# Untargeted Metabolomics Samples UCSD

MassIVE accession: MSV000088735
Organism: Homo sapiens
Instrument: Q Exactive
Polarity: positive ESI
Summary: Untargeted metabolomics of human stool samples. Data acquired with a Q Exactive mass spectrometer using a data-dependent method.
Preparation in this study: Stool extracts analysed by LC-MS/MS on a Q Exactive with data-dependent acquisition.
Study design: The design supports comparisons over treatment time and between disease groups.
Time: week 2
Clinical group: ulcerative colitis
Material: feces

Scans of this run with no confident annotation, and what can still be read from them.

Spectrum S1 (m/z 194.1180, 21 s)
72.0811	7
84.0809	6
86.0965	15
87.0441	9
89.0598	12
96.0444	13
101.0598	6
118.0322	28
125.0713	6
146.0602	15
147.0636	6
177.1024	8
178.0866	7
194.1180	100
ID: Tentative composition C11H16NO2+. (p = 0.59).
Peaks:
- 194.1180: C11H16NO2+ precursor
- 178.0866: C10H12NO2+ (CH4 lost)
- 146.0602: C9H8NO+ (C2H8O lost)
- 101.0598: C5H9O2+ (C6H7N lost)
- 96.0444: C5H6NO+ (C6H10O lost)
- 87.0441: C4H7O2+
- 86.0965: C5H12N+
- 84.0809: C5H10N+
- 72.0811: C4H10N+

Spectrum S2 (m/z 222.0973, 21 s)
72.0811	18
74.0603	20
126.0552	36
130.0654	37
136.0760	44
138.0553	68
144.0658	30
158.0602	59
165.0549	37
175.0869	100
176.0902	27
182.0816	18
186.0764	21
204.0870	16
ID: Ion formula C8H16NO6+; adduct and structure open.

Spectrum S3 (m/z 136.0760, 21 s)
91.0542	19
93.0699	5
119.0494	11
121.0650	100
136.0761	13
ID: Ion formula C8H10NO+; adduct and structure open. May be an in-source fragment.
